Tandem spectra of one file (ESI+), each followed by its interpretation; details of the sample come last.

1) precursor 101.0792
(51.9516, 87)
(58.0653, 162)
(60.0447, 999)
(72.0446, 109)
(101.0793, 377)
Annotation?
Composition C5H10NO+; not identified further. The selected precursor is its M+1 isotope peak. Estimated probability 0.91. It comes off at 6.8 min. Energy setting: 35.

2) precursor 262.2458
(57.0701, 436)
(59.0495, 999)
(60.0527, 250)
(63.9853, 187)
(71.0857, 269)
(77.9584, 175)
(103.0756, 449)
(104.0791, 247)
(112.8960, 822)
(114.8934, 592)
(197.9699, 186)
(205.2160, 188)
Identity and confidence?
Composition C15H33O3+; not identified further. The selected precursor is its M+1 isotope peak. It comes off at 6.8 min. Energy setting: 35.

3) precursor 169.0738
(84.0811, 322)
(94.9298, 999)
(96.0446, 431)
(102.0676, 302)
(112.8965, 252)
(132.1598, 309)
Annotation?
Composition C6H14KN2O+; not identified further. This ion alone may not settle the call. Much of the strong signal is not assigned to this ion. The spectrum may be mixed. It comes off at 6.8 min. Energy setting: 35.

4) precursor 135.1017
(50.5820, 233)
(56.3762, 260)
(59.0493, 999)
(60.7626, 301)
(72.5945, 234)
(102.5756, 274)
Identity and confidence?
Composition C6H15O3+; not identified further. This scan alone may not settle the call. Much of the strong signal is not assigned to this ion. It comes off at 6.8 min. Energy setting: 35.

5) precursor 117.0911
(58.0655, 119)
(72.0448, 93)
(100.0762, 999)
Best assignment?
C6H13O2+; most likely C6H12O2 as [M+H]+. No structure assigned. Much of the strong signal is not assigned to this ion. The spectrum may be mixed. It comes off at 6.8 min. Energy setting: 35.

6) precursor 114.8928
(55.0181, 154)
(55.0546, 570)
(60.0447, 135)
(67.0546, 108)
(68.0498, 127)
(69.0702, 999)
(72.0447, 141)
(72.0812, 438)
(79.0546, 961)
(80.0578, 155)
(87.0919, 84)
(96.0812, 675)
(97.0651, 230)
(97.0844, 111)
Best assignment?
No formula scored well. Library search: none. The spectrum may be mixed. It comes off at 6.8 min. Energy setting: 35.

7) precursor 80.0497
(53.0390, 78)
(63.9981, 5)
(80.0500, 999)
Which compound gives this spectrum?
Composition C5H6N+; not identified further. Estimated probability 0.98. The spectrum may be mixed. It comes off at 6.8 min. Energy setting: 35.
Peaks:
- 80.0500: C5H6N+ (precursor)
- 53.0390: C4H5+ (HCN lost)

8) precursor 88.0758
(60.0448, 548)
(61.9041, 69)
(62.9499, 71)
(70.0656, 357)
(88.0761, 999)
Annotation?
C4H10NO+; most likely C4H9NO as [M+H]+. No structure assigned. Estimated probability 0.83. It comes off at 6.9 min. Energy setting: 35.
Peaks:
- 88.0761: C4H10NO+ (precursor)
- 70.0656: C4H8N+ (H2O lost)
- 60.0448: C2H6NO+ (C2H4 lost)
Possible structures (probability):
- 0.30 N-ethylacetamide, CCNC(C)=O as [M+H]+
- 0.09 Butyramide, CCCC(N)=O as [M+H]+
- 0.08 1-hydroxy-1-methylazetidin-1-ium, C[N+]1(O)CCC1 as [M]+
- 0.04 N-cyclopropyl-N-methylhydroxylamine, CN(O)C1CC1 as [M+H]+
- 0.04 N-methylcyclopropanamine oxide, C[NH+]([O-])C1CC1 as [M+H]+
- 0.45 other

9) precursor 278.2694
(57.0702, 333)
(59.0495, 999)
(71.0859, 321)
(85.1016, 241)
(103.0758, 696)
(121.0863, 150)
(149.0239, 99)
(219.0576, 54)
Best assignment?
[M+NH4]+ of C15H32O3; a weak lead is 1-[2-(2-methoxyethoxy)ethoxy]decane, CCCCCCCCCCOCCOCCOC or something close to it. Estimated probability 0.52. It comes off at 6.9 min. Energy setting: 35.
Peaks:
- 121.0863: C5H13O3+ (C10H23N lost)
- 103.0758: C5H11O2+ (C10H25NO lost)
- 85.1016: C6H13+ (C9H23NO3 lost)
- 71.0859: C5H11+
- 59.0495: C3H7O+
- 57.0702: C4H9+
Possible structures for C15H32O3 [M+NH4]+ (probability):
- 0.52 1-[2-(2-methoxyethoxy)ethoxy]decane, CCCCCCCCCCOCCOCCOC
- 0.04 2-(1-decoxypropan-2-yloxy)ethanol, CCCCCCCCCCOCC(C)OCCO
- 0.44 other

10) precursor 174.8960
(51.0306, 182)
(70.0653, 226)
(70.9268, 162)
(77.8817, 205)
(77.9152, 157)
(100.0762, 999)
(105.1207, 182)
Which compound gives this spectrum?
No formula scored well. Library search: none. It comes off at 6.9 min. Energy setting: 35.

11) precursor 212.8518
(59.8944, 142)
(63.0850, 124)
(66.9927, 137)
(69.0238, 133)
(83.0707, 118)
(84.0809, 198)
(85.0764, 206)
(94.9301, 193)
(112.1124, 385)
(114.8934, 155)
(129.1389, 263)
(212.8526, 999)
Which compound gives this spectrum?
Reads as inorganic or metal-containing ion. This scan alone may not settle the call. Estimated probability 0.78. It comes off at 6.9 min. Energy setting: 35.

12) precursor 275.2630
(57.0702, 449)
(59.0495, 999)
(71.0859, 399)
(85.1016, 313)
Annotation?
By mass alone: 71.0859 C5H11+, 59.0495 C3H7O+, 57.0702 C4H9+. No formula scored well. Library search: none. It comes off at 6.9 min. Energy setting: 35.

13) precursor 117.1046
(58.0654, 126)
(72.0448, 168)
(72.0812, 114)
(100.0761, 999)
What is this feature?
By mass alone: 100.0761 C5H10NO+, 72.0812 C4H10N+, 72.0448 C3H6NO+. No formula scored well. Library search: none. It comes off at 6.9 min. Energy setting: 35.

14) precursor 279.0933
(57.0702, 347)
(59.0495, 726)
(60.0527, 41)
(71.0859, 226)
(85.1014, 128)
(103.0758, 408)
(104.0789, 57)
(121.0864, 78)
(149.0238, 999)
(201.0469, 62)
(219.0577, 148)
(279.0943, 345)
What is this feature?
Tentative composition C18H16OP+. The spectrum may be mixed. It comes off at 6.9 min. Energy setting: 35.

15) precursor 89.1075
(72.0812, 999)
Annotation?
C4H13N2+; most likely C4H12N2 as [M+H]+. No structure assigned. Likely class: Organonitrogen compounds. Estimated probability 0.83. It comes off at 7.0 min. Energy setting: 35.
Peaks:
- 72.0812: C4H10N+ (NH3 lost)
Possible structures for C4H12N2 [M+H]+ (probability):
- 0.37 Putrescine, NCCCCN
- 0.05 1,1-Dimethylethylenediamine, CN(C)CCN
- 0.05 N-Ethylethylenediamine, CCNCCN
- 0.03 2-N'-methylpropane-2,2-diamine, CNC(C)(C)N (in silico)
- 0.50 other

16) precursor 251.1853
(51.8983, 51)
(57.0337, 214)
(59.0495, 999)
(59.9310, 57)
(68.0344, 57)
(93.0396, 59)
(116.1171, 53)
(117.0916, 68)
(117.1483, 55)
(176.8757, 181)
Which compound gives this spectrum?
[M+H]+ of C12H26O5; best candidate, uncertain: Tetrapropylene glycol, CC(O)COC(C)COC(C)COC(C)CO. This scan alone may not settle the call. Estimated probability 0.59. It comes off at 7.0 min. Energy setting: 35.
Peaks:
- 117.0916: C6H13O2+ (C6H14O3 lost)
- 59.0495: C3H7O+ (C9H20O4 lost)
- 57.0337: C3H5O+ (C9H22O4 lost)
Possible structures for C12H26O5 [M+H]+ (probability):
- 0.59 Tetrapropylene glycol, CC(O)COC(C)COC(C)COC(C)CO
- 0.03 CC(O)COC(C)COCC(C)OCC(C)O
- 0.38 other

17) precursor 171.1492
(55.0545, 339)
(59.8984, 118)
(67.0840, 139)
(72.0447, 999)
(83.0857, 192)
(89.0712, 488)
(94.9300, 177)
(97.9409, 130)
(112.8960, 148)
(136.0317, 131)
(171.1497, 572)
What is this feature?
[M+H]+ of C9H18N2O; best candidate, uncertain: 3-Cyclohexyl-1,1-dimethylurea, CN(C)C(=O)NC1CCCCC1. Estimated probability 0.59. It comes off at 7.0 min. Energy setting: 35.
Peaks:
- 171.1497: C9H19N2O+ (precursor)
- 89.0712: C3H9N2O+ (C6H10 lost)
- 83.0857: C6H11+ (C3H8N2O lost)
- 72.0447: C3H6NO+ (C6H13N lost)
- 55.0545: C4H7+ (C5H12N2O lost)
Possible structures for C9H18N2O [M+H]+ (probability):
- 0.59 3-Cyclohexyl-1,1-dimethylurea, CN(C)C(=O)NC1CCCCC1
- 0.05 N,N,4,4,6-pentamethyl-5,6-dihydro-1,3-oxazin-2-amine, CC1CC(C)(C)N=C(N(C)C)O1
- 0.36 other

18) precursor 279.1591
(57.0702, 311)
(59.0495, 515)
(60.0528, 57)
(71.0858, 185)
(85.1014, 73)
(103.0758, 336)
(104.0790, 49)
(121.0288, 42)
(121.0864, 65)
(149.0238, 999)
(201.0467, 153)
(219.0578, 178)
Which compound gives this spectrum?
C16H23O4+; most likely C16H22O4 as [M+H]+. No structure assigned. Estimated probability 0.79. The spectrum may be mixed. It comes off at 7.0 min. Energy setting: 35.
Peaks:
- 149.0238: C8H5O3+ (C8H18O lost)
- 121.0864: C5H13O3+ (C11H10O lost)
- 121.0288: C7H5O2+ (C9H18O2 lost)
- 103.0758: C5H11O2+ (C11H12O2 lost)
- 85.1014: C6H13+ (C10H10O4 lost)
- 71.0858: C5H11+
- 59.0495: C3H7O+
- 57.0702: C4H9+
Possible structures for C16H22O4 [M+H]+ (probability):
- 0.21 Octyl hydrogen phthalate, CCCCCCCCOC(=O)c1ccccc1C(=O)O
- 0.09 Diisobutyl phthalate, CC(C)COC(=O)c1ccccc1C(=O)OCC(C)C
- 0.08 Dibutyl phthalate, CCCCOC(=O)c1ccccc1C(=O)OCCCC
- 0.62 other

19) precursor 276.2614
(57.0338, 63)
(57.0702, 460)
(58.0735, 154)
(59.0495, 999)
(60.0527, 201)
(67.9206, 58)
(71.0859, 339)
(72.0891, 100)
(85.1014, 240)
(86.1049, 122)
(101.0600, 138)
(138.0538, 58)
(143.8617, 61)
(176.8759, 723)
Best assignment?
C16H35O3+; most likely C16H34O3 as [M+H]+. No structure assigned. The selected precursor is its M+1 isotope peak. Estimated probability 0.91. It comes off at 7.0 min. Energy setting: 35.

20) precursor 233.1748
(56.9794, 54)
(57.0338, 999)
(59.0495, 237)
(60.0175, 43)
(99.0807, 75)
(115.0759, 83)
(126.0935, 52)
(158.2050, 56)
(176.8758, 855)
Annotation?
Tentative composition C12H25O4+. Estimated probability 0.88. It comes off at 7.0 min. Energy setting: 35.
Peaks:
- 115.0759: C6H11O2+ (C6H14O2 lost)
- 99.0807: C6H11O+ (C6H14O3 lost)
- 59.0495: C3H7O+ (C9H18O3 lost)
- 57.0338: C3H5O+ (C9H20O3 lost)
Possible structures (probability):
- 0.04 CC(O)COC(C)COCC(C)OCC(C)O as [M+H-H2O]+
- 0.04 Tetrapropylene glycol, CC(O)COC(C)COC(C)COC(C)CO as [M+H-H2O]+
- 0.03 CC=COCC(C)OCC(C)OCC(C)O as [M+H]+
- 0.89 other

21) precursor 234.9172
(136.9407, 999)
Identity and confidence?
Reads as inorganic or metal-containing ion. This scan alone may not settle the call. Estimated probability 0.78. It comes off at 7.1 min. Energy setting: 35.

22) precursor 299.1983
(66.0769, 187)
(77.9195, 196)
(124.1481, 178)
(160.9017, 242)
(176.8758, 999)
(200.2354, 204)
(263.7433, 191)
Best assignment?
Composition C15H32KO3+; not identified further. This ion alone may not settle the call. Much of the strong signal is not assigned to this ion. It comes off at 7.1 min. Energy setting: 35.

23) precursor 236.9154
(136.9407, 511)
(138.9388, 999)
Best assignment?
Tentative composition C3H4NaO5P2S+. This scan alone may not settle the call. Estimated probability 0.87. It comes off at 7.1 min. Energy setting: 35.

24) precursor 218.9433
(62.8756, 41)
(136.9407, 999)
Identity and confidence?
Reads as salt cluster ion (C2H6O6PNaK+). This scan alone may not settle the call. Estimated probability 0.95. It comes off at 7.1 min. Energy setting: 35.

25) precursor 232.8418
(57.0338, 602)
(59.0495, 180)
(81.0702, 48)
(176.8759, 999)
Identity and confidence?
No formula scored well. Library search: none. It comes off at 7.1 min. Energy setting: 35.

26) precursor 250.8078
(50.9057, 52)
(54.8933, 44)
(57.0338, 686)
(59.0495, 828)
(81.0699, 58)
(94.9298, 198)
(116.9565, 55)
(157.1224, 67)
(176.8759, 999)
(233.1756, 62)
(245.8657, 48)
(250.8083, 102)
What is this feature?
No formula scored well. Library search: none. It comes off at 7.1 min. Energy setting: 35.

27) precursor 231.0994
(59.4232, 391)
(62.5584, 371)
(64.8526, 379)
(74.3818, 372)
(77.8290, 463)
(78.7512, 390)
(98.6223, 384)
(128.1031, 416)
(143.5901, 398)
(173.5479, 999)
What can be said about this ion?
Tentative composition C9H20KO4+. This ion alone may not settle the call. Much of the strong signal is not assigned to this ion. It comes off at 7.1 min. Energy setting: 35.

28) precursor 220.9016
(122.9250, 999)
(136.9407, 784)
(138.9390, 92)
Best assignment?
Reads as salt cluster ion (CH4O6PK2+). Estimated probability 0.95. It comes off at 7.1 min. Energy setting: 35.

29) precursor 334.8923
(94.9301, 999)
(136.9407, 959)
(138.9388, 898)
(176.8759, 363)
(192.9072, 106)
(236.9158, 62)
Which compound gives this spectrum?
Reads as inorganic or metal-containing ion. Estimated probability 0.80. It comes off at 7.1 min. Energy setting: 35.

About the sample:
Sample origin: Vibrio cholerae
Instrument: Thermo Fusion Orbitrap
Study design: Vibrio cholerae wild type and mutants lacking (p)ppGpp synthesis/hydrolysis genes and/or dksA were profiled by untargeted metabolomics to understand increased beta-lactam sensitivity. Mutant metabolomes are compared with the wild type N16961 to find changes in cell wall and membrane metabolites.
Method: hilic pos
Genotype: wild type
Material: bacterial cells
Strain: N16961 background
Title: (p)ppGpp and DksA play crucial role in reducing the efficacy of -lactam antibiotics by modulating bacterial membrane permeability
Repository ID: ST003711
